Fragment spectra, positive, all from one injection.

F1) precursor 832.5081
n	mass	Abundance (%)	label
1	81.0700	6.4	C6H9+
2	83.0495	6.8	C5H7O+
3	87.0442	19.8	C4H7O2+
4	89.0599	87.6	C4H9O2+
5	91.0542	6.6	C7H7+
6	93.0699	10.2	C7H9+
7	95.0490	9.0	C6H7O+
8	95.0860	7.5	C7H11+
9	97.0654	6.2	C6H9O+
10	103.0543	7.5	C8H7+
11	105.0700	100.0	C8H9+
12	107.0858	8.3	C8H11+
13	119.0496	6.0	C8H7O+
14	119.0855	7.3	C9H11+
15	121.0648	89.6	C8H9O+
16	125.0962	9.5	C8H13O+
17	131.0857	13.1	C10H11+
18	133.0862	50.8	C6H13O3+
19	137.1327	7.0	C10H17+
20	147.0805	14.4	C10H11O+
21	149.0966	8.2	C10H13O+
22	161.1328	6.2	C12H17+
23	163.1117	6.1	C11H15O+
24	165.0905	6.5	C10H13O2+
25	177.1130	10.6	C8H17O4+
26	197.1646	6.2
27	198.1490	6.7	C11H20NO2+
28	227.1279	7.9	C12H19O4+
29	242.1742	5.5
30	269.1540	8.2	C18H21O2+
31	285.1799	7.9
32	295.2027	11.7
33	313.2104	9.4
34	461.7591	5.6
35	489.7029	5.6
36	803.3809	6.0
Annotation: Ion formula probably C42H74NO15+. Retention 317 s.

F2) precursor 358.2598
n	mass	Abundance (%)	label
1	79.0544	1.3
2	81.0701	2.2
3	83.0494	1.3
4	83.0858	10.5	C6H11+
5	84.0891	5.2
6	91.0545	1.6
7	93.0699	4.6	C7H9+
8	95.0501	1.3
9	95.0856	3.1
10	99.0440	1.5
11	99.0805	1.4
12	107.0496	2.7
13	109.0651	6.0	C7H9O+
14	109.1014	2.9
15	111.0806	4.9	C7H11O+
16	112.0836	1.3
17	117.0909	1.6
18	119.0856	2.1
19	121.0649	37.7	C8H9O+
20	121.1015	2.3
21	127.1115	1.8
22	128.1156	1.6
23	129.0906	1.2
24	133.1017	1.5
25	137.1349	1.1
26	147.0807	5.5	C10H11O+
27	149.0964	100.0	C10H13O+
28	151.1114	1.3
29	157.0866	1.3
30	175.0971	3.6
31	176.1000	2.1
32	189.1274	1.5
33	207.1382	7.9
34	291.0196	1.2
35	299.8804	1.4
36	341.2336	2.2
Annotation: Ion formula probably C19H36NO5+. Another ion of the same compound would help confirm this. Retention 317 s.

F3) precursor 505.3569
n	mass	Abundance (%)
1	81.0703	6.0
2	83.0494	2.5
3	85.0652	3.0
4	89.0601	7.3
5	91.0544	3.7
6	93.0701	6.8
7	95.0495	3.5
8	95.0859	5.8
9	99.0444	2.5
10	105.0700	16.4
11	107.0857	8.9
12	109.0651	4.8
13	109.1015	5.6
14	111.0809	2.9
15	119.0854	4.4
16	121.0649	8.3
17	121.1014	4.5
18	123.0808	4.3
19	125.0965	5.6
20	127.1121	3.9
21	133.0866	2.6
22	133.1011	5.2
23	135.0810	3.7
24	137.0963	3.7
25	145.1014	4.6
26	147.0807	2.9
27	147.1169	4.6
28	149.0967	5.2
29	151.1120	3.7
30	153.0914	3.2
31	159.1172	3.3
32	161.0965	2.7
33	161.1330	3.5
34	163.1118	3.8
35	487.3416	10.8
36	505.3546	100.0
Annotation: Low-mass fragments fit 163.1118 C11H15O+, 161.1330 C12H17+, 159.1172 C12H15+, 151.1120 C10H15O+, 149.0967 C10H13O+, 147.1169 C11H15+, 145.1014 C11H13+, 137.0963 C9H13O+, 135.0810 C9H11O+, 133.1011 C10H13+, 133.0866 C6H13O3+, 127.1121 C8H15O+, 125.0965 C8H13O+, 123.0808 C8H11O+, 121.1014 C9H13+, 121.0649 C8H9O+, 119.0854 C9H11+, 111.0809 C7H11O+, 109.1015 C8H13+, 109.0651 C7H9O+, 107.0857 C8H11+, 105.0700 C8H9+, 99.0444 C5H7O2+, 95.0859 C7H11+, 95.0495 C6H7O+, 93.0701 C7H9+, 91.0544 C7H7+, 89.0601 C4H9O2+, 85.0652 C5H9O+, 83.0494 C5H7O+, 81.0703 C6H9+. No formula scored well. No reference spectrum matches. Retention 314 s.

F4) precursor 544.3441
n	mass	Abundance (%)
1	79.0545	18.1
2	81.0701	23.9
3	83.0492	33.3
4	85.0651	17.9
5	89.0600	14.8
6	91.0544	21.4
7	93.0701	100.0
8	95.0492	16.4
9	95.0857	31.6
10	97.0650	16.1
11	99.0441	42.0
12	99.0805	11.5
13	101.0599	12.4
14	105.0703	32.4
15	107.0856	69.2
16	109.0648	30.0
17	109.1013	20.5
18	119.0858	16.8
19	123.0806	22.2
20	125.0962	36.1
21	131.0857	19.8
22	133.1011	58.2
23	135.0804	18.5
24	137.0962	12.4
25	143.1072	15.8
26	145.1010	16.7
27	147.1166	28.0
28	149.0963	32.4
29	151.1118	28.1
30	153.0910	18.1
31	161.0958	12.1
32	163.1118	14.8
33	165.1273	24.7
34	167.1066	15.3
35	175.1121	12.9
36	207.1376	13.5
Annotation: Tentative formulas, best first: C35H46NO4+ (score 0.62, explains 100%). Assuming C35H46NO4+: peaks explained: 207.1376 C13H19O2+, 175.1121 C12H15O+, 167.1066 C10H15O2+, 165.1273 C11H17O+, 163.1118 C11H15O+, 161.0958 C11H13O+, 153.0910 C9H13O2+, 151.1118 C10H15O+, 149.0963 C10H13O+, 147.1166 C11H15+, 145.1010 C11H13+, 143.1072 C8H15O2+, 137.0962 C9H13O+, 135.0804 C9H11O+, 133.1011 C10H13+, 131.0857 C10H11+, 125.0962 C8H13O+, 123.0806 C8H11O+, 119.0858 C9H11+, 109.1013 C8H13+, 109.0648 C7H9O+, 107.0856 C8H11+, 105.0703 C8H9+, 101.0599 C5H9O2+, 99.0805 C6H11O+, 99.0441 C5H7O2+, 97.0650 C6H9O+, 95.0857 C7H11+, 95.0492 C6H7O+, 93.0701 C7H9+, 91.0544 C7H7+, 85.0651 C5H9O+, 83.0492 C5H7O+, 81.0701 C6H9+, 79.0545 C6H7+. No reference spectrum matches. Retention 318 s.

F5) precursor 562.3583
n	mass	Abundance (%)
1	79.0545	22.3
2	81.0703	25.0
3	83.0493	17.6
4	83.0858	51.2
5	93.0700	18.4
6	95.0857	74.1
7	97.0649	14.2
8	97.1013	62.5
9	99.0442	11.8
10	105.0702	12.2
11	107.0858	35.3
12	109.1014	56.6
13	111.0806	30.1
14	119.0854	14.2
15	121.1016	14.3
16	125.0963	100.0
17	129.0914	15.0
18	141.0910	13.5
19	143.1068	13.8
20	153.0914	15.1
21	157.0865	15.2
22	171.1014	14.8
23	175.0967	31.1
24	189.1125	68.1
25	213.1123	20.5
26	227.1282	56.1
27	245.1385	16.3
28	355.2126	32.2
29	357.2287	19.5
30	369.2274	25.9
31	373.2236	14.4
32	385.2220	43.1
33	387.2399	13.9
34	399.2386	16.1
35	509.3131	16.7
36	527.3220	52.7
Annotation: Precursor loses H2O + NH3 to 527.3220. Low-mass fragments fit 157.0865 C8H13O3+, 143.1068 C8H15O2+, 129.0914 C7H13O2+, 125.0963 C8H13O+, 121.1016 C9H13+, 119.0854 C9H11+, 111.0806 C7H11O+, 109.1014 C8H13+, 107.0858 C8H11+, 105.0702 C8H9+, 99.0442 C5H7O2+, 97.1013 C7H13+, 97.0649 C6H9O+, 95.0857 C7H11+, 93.0700 C7H9+, 83.0858 C6H11+, 83.0493 C5H7O+, 81.0703 C6H9+, 79.0545 C6H7+. Tentative formulas, best first: C28H52NO10+ (score 0.39, explains 100%). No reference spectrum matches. Retention 318 s.

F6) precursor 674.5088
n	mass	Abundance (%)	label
1	79.0546	2.1
2	81.0702	4.7	C6H9+
3	83.0492	2.9
4	83.0860	2.6
5	87.0444	6.6	C4H7O2+
6	89.0599	2.6
7	93.0700	4.2	C7H9+
8	95.0857	3.5
9	97.0652	6.0	C6H9O+
10	97.1013	4.1	C7H13+
11	99.0443	2.5
12	99.0807	6.3	C6H11O+
13	101.0601	2.5
14	101.0962	5.1	C6H13O+
15	107.0857	4.5	C8H11+
16	109.1013	3.8
17	111.0806	2.3
18	115.0755	16.5	C6H11O2+
19	117.0912	100.0	C6H13O2+
20	123.0807	3.5
21	125.0961	9.5	C8H13O+
22	133.1013	3.1
23	135.0802	2.7
24	139.0749	2.3
25	149.0966	2.3
26	151.1115	2.5
27	153.0910	3.5
28	163.1119	2.9
29	167.1069	2.4
30	175.1332	36.7	C9H19O3+
31	189.1123	4.8	C9H17O4+
32	225.1116	3.2
33	227.1286	10.2	C12H19O4+
34	233.1754	12.1	C12H25O4+
35	291.2167	4.2	C15H31O5+
36	447.3485	2.8
Annotation: Tentatively PPG (11), CC(O)COC(C)COC(C)COC(C)COC(C)COC(C)COC(C)COC(C)COC(C)COC(C)COC(C)CO (C33H68O12, [M+NH4]+). Likely class: Organooxygen compounds. Retention 314 s.
Structure candidates for C33H68O12 [M+NH4]+, most likely first: PPG (11), CC(O)COC(C)COC(C)COC(C)COC(C)COC(C)COC(C)COC(C)COC(C)COC(C)COC(C)CO: 0.68; something else: 0.32

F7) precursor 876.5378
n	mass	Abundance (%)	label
1	81.0703	7.5	C6H9+
2	87.0444	8.8	C4H7O2+
3	88.0394	22.8
4	89.0599	31.8	C4H9O2+
5	93.0701	5.9	C7H9+
6	95.0859	7.6	C7H11+
7	101.0598	18.2	C5H9O2+
8	105.0700	45.7	C8H9+
9	106.0499	8.0
10	111.0442	46.6	C6H7O2+
11	118.0503	22.8
12	121.0648	43.7	C8H9O+
13	129.0548	90.2	C6H9O3+
14	131.0855	11.4	C10H11+
15	133.0860	18.5	C6H13O3+
16	137.1326	29.5	C10H17+
17	147.0654	96.1	C6H11O4+
18	155.0704	7.8	C8H11O3+
19	173.0809	24.2	C8H13O4+
20	180.1387	34.9	C11H18NO+
21	183.1019	7.8	C10H15O3+
22	201.1114	22.3
23	219.1235	10.1	C10H19O5+
24	242.1745	20.2	C13H24NO3+
25	245.1387	11.7	C12H21O5+
26	267.1707	31.9
27	285.1808	26.1
28	291.1810	15.5	C14H27O6+
29	295.2019	100.0
30	357.2411	8.3
31	485.2860	14.9
32	513.3162	30.6
33	557.3453	10.2
34	575.3556	8.8
35	797.4849	6.3
36	841.5273	8.7
Annotation: Ion formula probably C44H78NO16+. This scan alone may not settle the call. Retention 317 s.

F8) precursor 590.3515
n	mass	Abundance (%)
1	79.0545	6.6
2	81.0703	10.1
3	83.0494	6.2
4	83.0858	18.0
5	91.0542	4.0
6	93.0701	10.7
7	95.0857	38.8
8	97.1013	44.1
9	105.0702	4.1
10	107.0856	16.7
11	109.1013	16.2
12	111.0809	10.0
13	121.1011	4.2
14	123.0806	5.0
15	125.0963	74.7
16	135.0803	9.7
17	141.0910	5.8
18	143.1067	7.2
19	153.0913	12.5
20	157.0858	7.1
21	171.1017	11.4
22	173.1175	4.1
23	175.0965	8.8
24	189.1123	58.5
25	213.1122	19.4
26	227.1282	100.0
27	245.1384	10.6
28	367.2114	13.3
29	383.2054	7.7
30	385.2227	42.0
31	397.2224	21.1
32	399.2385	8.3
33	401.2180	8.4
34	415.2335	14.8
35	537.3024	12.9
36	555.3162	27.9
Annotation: Low-mass fragments fit 143.1067 C8H15O2+, 125.0963 C8H13O+, 123.0806 C8H11O+, 111.0809 C7H11O+, 109.1013 C8H13+, 107.0856 C8H11+, 97.1013 C7H13+, 95.0857 C7H11+, 93.0701 C7H9+, 83.0858 C6H11+, 83.0494 C5H7O+, 81.0703 C6H9+, 79.0545 C6H7+. No formula scored well. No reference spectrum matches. Retention 320 s.

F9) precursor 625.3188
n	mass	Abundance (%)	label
1	79.0544	0.7
2	81.0701	0.7
3	83.0858	1.5	C6H11+
4	93.0698	0.7
5	95.0854	0.6
6	97.1013	5.4	C7H13+
7	99.0442	0.5
8	105.0697	0.7
9	107.0856	1.8	C8H11+
10	125.0963	9.1	C8H13O+
11	135.0801	0.9
12	153.0912	1.2	C9H13O2+
13	171.1021	1.7	C9H15O3+
14	189.1124	5.0	C9H17O4+
15	193.0833	0.9
16	211.0944	24.6	C9H16NaO4+
17	227.1281	12.1	C12H19O4+
18	249.1110	1.4	C12H18NaO4+
19	415.2324	0.9
20	437.2150	29.8	C21H34NaO8+ loss of C9H16O4
21	455.2235	0.6
22	625.3201	100.0	precursor
Annotation: Ion formula probably C30H50NaO12+. Retention 313 s.

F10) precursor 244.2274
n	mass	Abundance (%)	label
1	81.0701	14.7	C6H9+ loss of C8H21NO2
2	83.0858	8.6	C6H11+ loss of C8H19NO2
3	85.1014	23.2	C6H13+ loss of C8H17NO2
4	95.0856	47.4	C7H11+ loss of C7H19NO2
5	97.1013	3.6
6	109.1013	18.5	C8H13+ loss of C6H17NO2
7	120.8608	3.5
8	123.1171	4.7	C9H15+ loss of C5H15NO2
9	183.1747	10.4	C12H23O+ loss of C2H7NO
10	226.2164	31.7	C14H28NO+ loss of H2O
11	227.2007	100.0	C14H27O2+ loss of NH3
12	244.2280	75.5	precursor
Annotation: [M+H]+ of C14H29NO2; a weak lead is N-lauroylethanolamine, CCCCCCCCCCCC(=O)NCCO or something close to it. Likely class: Organonitrogen compounds. Retention 319 s.
Structure candidates for C14H29NO2 [M+H]+, most likely first: N-lauroylethanolamine, CCCCCCCCCCCC(=O)NCCO: 0.52; N-(3-hydroxypropyl)undecanamide, CCCCCCCCCCC(=O)NCCCO: 0.11; 2-aminoethyl dodecanoate, CCCCCCCCCCCC(=O)OCCN: 0.05; something else: 0.32

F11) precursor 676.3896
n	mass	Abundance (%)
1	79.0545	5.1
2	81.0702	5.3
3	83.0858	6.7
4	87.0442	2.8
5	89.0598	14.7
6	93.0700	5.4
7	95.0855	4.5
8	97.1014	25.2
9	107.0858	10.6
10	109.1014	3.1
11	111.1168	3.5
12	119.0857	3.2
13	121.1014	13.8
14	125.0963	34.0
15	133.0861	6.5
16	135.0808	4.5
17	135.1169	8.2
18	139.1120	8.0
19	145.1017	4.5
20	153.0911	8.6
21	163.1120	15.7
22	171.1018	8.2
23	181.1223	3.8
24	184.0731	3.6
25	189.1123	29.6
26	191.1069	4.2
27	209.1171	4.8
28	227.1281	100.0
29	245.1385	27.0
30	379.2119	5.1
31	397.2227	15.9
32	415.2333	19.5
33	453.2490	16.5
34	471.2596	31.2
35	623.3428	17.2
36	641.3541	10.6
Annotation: Precursor loses H2O + NH3 to 641.3541. Low-mass fragments fit 171.1018 C9H15O3+, 163.1120 C11H15O+, 139.1120 C9H15O+, 135.1169 C10H15+, 133.0861 C6H13O3+, 125.0963 C8H13O+, 121.1014 C9H13+, 107.0858 C8H11+, 97.1014 C7H13+, 93.0700 C7H9+, 89.0598 C4H9O2+, 83.0858 C6H11+, 81.0702 C6H9+, 79.0545 C6H7+. Tentative formulas, best first: C33H58NO13+ (score 0.15, explains 100%). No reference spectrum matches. Retention 312 s.

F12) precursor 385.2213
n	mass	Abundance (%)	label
1	79.0545	9.1	C6H7+
2	81.0701	12.4	C6H9+
3	83.0494	5.1	C5H7O+
4	83.0858	19.8	C6H11+
5	91.0544	3.2
6	93.0701	11.1	C7H9+
7	95.0493	4.7	C6H7O+
8	95.0857	100.0	C7H11+
9	97.0648	5.6	C6H9O+
10	97.1013	42.0	C7H13+
11	99.0807	5.3	C6H11O+
12	105.0702	4.2	C8H9+
13	107.0856	12.6	C8H11+
14	109.1013	16.2	C8H13+
15	111.0805	8.6	C7H11O+
16	119.0855	4.2	C9H11+
17	121.1011	3.5
18	123.0804	4.1	C8H11O+
19	125.0963	43.7	C8H13O+
20	133.1015	4.3	C10H13+
21	135.0807	6.4	C9H11O+
22	135.1171	3.4
23	141.0909	5.0	C8H13O2+
24	145.1015	3.5
25	147.1167	3.8
26	153.0913	3.9
27	159.1016	8.0	C8H15O3+
28	159.1168	4.7	C12H15+
29	171.1016	4.4	C9H15O3+
30	173.1329	3.4
31	175.0970	4.2	C8H15O4+
32	189.1124	18.9	C9H17O4+ loss of C9H17NaO3
33	227.1283	11.3	C12H19O4+ loss of C6H15NaO3
34	293.2111	34.9	C18H29O3+ loss of H5NaO4
35	367.2502	8.3
36	385.2229	38.4	precursor
Annotation: Ion formula probably C18H34NaO7+. Another ion of the same compound would help confirm this. Retention 319 s.

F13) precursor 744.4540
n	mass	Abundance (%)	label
1	79.0544	2.9
2	87.0443	16.4	C4H7O2+
3	89.0599	92.1	C4H9O2+
4	91.0544	7.2	C7H7+
5	93.0701	5.4	C7H9+
6	95.0493	2.9
7	103.0545	3.8
8	105.0701	100.0	C8H9+
9	107.0491	2.9
10	107.0857	2.4
11	119.0493	6.9	C8H7O+
12	119.0854	3.7
13	121.0650	98.3	C8H9O+
14	125.0963	1.9
15	129.0700	3.5
16	131.0709	4.8	C6H11O3+
17	131.0858	15.2	C10H11+
18	133.0862	48.2	C6H13O3+
19	135.0804	2.9
20	145.0651	3.4
21	147.0807	22.2	C10H11O+
22	149.0963	8.6	C10H13O+
23	163.0756	2.1
24	165.0912	6.8	C10H13O2+
25	173.0962	1.9
26	175.0968	2.2
27	177.1125	10.2	C8H17O4+
28	191.1069	2.9
29	193.1226	2.2
30	223.1122	5.4	C16H15O+
31	225.1281	5.5	C16H17O+
32	251.1433	4.3	C18H19O+
33	269.1544	14.6	C18H21O2+
34	295.1687	1.9
35	727.4285	2.3
36	744.4507	3.6	precursor
Annotation: Ion C38H66NO13+, likely [M+NH4]+ of C38H62O13; structure open. Retention 315 s.

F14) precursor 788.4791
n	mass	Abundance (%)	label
1	79.0545	3.3
2	87.0443	18.9	C4H7O2+
3	89.0599	92.4	C4H9O2+
4	91.0544	7.0	C7H7+
5	93.0701	6.3	C7H9+
6	95.0493	2.6
7	103.0545	4.8	C8H7+
8	105.0701	100.0	C8H9+
9	107.0857	1.8
10	117.0701	2.3
11	117.0913	1.9
12	119.0495	8.2	C8H7O+
13	119.0859	4.0	C9H11+
14	121.0650	92.7	C8H9O+
15	129.0698	4.2	C10H9+
16	131.0708	5.5	C6H11O3+
17	131.0857	14.5	C10H11+
18	133.0861	48.2	C6H13O3+
19	145.0651	2.6
20	147.0807	18.6	C10H11O+
21	149.0963	8.4	C10H13O+
22	163.0755	2.6
23	163.1122	2.7
24	165.0913	6.6	C10H13O2+
25	175.0971	2.0
26	175.1121	2.5
27	177.1124	8.6	C8H17O4+
28	191.1065	2.7
29	193.1226	3.1
30	223.1121	4.3	C16H15O+
31	225.1285	5.9	C16H17O+
32	227.1276	1.8
33	251.1430	4.0	C18H19O+
34	269.1540	14.0	C18H21O2+
35	771.4544	2.7
36	788.4849	2.4	precursor
Annotation: Ion C40H70NO14+, likely [M+NH4]+ of C40H66O14; structure open. Retention 315 s.

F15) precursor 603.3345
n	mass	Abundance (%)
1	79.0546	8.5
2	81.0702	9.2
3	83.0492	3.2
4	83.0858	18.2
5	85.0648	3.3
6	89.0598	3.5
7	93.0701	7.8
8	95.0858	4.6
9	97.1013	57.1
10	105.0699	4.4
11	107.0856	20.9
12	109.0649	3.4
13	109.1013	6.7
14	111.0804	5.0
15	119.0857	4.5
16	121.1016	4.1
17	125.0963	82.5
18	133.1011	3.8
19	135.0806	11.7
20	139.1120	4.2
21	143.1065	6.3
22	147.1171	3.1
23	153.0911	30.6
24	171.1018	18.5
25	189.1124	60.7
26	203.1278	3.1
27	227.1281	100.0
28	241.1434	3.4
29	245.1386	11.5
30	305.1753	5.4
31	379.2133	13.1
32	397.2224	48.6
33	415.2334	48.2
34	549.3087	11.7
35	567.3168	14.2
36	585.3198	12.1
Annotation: Low-mass fragments fit 171.1018 C9H15O3+, 135.0806 C9H11O+, 125.0963 C8H13O+, 109.1013 C8H13+, 107.0856 C8H11+, 97.1013 C7H13+, 93.0701 C7H9+, 83.0858 C6H11+, 81.0702 C6H9+, 79.0546 C6H7+. Tentative formulas, best first: C37H47O7+ (score 0.10, explains 86%). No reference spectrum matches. Retention 313 s.

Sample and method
Study organism: Homo sapiens
MS platform: Q Exactive
Material: surface swab
Extract: ethanol
Setting: house
Study: Homechem LCMS data
